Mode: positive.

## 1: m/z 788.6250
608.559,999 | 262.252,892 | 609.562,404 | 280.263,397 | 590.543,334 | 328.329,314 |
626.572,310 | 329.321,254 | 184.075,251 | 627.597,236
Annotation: Ion C44H86NO10+, likely [M+H]+ of C44H85NO10; structure open. Class: Fatty Acyls. Elutes at 9.3 min.
Peak formulas, by exact mass: 184.075: C12H10NO+; 262.252: C18H32N+; 280.263: C18H34NO+; 329.321: C24H41+; 590.543: C42H70O+•; 608.559: C38H74NO4+ loss of C6H12O6; 626.572: C38H76NO5+ loss of C6H10O5

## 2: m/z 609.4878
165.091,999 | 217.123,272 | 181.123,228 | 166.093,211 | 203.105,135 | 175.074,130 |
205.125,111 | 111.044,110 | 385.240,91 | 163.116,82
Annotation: Ion formula probably C40H65O4+. Elutes at 9.6 min.
Peak formulas, by exact mass: 111.044: C6H7O2+; 165.091: C10H13O2+; 175.074: C11H11O2+; 181.123: C11H17O2+; 217.123: C14H17O2+; 385.240: C24H33O4+

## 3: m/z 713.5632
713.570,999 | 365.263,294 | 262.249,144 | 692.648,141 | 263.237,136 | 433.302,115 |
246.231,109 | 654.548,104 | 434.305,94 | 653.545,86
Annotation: Neutral losses: C2H4O2 to 653.545. No formula scored well. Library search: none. Elutes at 10.2 min.

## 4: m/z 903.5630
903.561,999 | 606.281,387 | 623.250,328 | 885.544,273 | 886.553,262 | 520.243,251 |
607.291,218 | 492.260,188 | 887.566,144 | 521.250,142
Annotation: Ion formula probably C55H75N4O7+. This spectrum alone may not be enough to confirm it. Elutes at 10.7 min.
Ranked candidates for C55H74N4O7 [M+H]+: C=Cc1c(C)c2cc3nc(c4c5nc(cc6[nH]c(cc1[nH]2)c(C)c6CC)C(C)=C5C(=O)OC4(O)C(=O)OC)C(CCC(=O)OCC=C(C)CCCC(C)CCCC(C)CCCC(C)C)C3C (0.06); CCC1=C(C)C2=NC1=CC1=C(C)C3=C(O)C(O)(C(=O)OC)C(=C4NC(=CC5=NC(=C2)C(C(C)=O)=C5C)C(C)C4CCC(=O)OCC=C(C)CCCC(C)CCCC(C)CCCC(C)C)C3=N1 (0.04); none of these (0.90)
Peak formulas, by exact mass: 520.243: C29H34N3O6+; 521.250: C31H37O7+; 606.281: C38H40NO6+; 607.291: C36H39N4O5+; 623.250: C35H35N4O7+; 903.561: C55H75N4O7+ (precursor)

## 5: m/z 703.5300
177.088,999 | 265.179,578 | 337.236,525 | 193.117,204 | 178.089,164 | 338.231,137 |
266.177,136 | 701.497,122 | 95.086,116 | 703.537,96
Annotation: By mass alone: 95.086 C7H11+. No formula scored well. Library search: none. Elutes at 9.7 min.

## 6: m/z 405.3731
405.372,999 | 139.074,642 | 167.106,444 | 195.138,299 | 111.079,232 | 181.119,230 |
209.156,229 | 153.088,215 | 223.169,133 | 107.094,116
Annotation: Ranked ion formulas (unconfirmed): C27H49O2+ 0.56. Assuming C27H49O2+: fragment formulas: 223.169 C14H23O2+, 195.138 C12H19O2+, 167.106 C10H15O2+, 139.074 C8H11O2+. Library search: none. Elutes at 9.3 min.

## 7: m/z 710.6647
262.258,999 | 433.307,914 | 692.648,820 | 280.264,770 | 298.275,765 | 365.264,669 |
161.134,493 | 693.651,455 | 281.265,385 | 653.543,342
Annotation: Ion formula probably C44H88NO5+. Some main peaks are unassigned, so the spectrum may be mixed. Elutes at 10.2 min.

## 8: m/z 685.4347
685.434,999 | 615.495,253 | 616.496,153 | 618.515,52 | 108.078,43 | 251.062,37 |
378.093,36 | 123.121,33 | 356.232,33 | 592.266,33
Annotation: Ion formula probably C42H63NaO4P+. This ion alone may not settle the call. Elutes at 10.5 min.

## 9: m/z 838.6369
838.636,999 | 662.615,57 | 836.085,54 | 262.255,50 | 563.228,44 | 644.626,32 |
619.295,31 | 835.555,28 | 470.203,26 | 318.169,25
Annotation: Probably HexCer 40:1;O4, C46H89NO10, as [M+Na]+. This ion alone may not settle the call. Elutes at 9.9 min.
Peak formulas, by exact mass: 262.255: C18H32N+; 838.636: C46H89NNaO10+ (precursor)

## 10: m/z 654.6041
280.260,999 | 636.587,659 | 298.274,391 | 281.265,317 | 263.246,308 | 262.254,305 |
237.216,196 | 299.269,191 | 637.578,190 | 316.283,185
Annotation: Ion formula probably C40H80NO5+. Some main peaks are unassigned, so the spectrum may be mixed. Elutes at 10.8 min.

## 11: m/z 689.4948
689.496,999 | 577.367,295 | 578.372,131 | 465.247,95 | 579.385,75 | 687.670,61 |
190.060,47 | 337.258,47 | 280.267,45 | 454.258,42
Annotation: No formula scored well. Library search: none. Elutes at 10.0 min.

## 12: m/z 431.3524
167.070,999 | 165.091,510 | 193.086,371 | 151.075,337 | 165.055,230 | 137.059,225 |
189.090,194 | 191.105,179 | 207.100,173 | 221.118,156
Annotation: Ion formula probably C28H47O3+. This scan alone may not settle the call. Elutes at 9.3 min.
Peak formulas, by exact mass: 137.059: C8H9O2+; 151.075: C9H11O2+; 165.055: C9H9O3+; 165.091: C10H13O2+; 167.070: C9H11O3+; 189.090: C12H13O2+; 193.086: C11H13O3+; 221.118: C13H17O3+

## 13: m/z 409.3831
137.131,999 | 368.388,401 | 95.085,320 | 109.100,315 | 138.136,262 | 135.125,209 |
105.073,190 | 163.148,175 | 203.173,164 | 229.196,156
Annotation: Ion formula probably C30H49+. Elutes at 9.5 min.

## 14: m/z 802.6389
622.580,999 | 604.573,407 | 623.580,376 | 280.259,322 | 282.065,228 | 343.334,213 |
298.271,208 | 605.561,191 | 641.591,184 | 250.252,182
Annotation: Probably HexCer 39:1;O4, C45H87NO10, as [M+H]+. This scan alone may not settle the call. Elutes at 9.7 min.
Peak formulas, by exact mass: 250.252: C17H32N+; 343.334: C25H43+; 622.580: C39H76NO4+ loss of C6H12O6; 623.580: C43H75O2+ loss of C2H13NO8; 641.591: C43H77O3+ loss of C2H11NO7

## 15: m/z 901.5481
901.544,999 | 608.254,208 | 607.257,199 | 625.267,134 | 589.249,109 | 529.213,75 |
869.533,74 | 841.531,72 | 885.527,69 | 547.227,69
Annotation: Ion formula probably C55H73N4O7+. Class: Tetrapyrroles and derivatives. Elutes at 10.2 min.
Ranked candidates for C55H72N4O7 [M+H]+: C=CC1=C(C)C2=NC1=CC1=NC(=C(CC)C1=CO)C=c1[nH]c3c(c1C)C(=O)C(O)(C(=O)OC)C=3C1=NC(=C2)C(C)C1CCC(=O)OCC=C(C)CCCC(C)CCCC(C)CCCC(C)C (0.05); C=CC1=C(C)C2=NC1=CC1=NC(=C(CC)C1=CO)C=C1N=C3C(=C1C)C(=O)C(O)(C(=O)OC)C3=C1NC(=C2)C(C)C1CCC(=O)OCC=C(C)CCCC(C)CCCC(C)CCCC(C)C (0.05); none of these (0.90)
Peak formulas, by exact mass: 529.213: C34H29N2O4+; 547.227: C34H31N2O5+; 589.249: C35H33N4O5+; 607.257: C35H35N4O6+; 608.254: C36H36N2O7+•; 625.267: C35H37N4O7+; 841.531: C53H69N4O5+ loss of C2H4O2; 885.527: C55H71N3O7+•; 901.544: C55H73N4O7+ (precursor)

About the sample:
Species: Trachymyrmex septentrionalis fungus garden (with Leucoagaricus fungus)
Acquired on: maXis
Sample metadata: setting: North Carolina (colony collection site); material: fungus garden; method: UPLC C18 reversed phase, maXis Q-TOF, ESI positive; extract: dichloromethane-methanol 2:1; latitude and longitude as deposited: 34.41 N, 78.98 W; health: healthy
Title: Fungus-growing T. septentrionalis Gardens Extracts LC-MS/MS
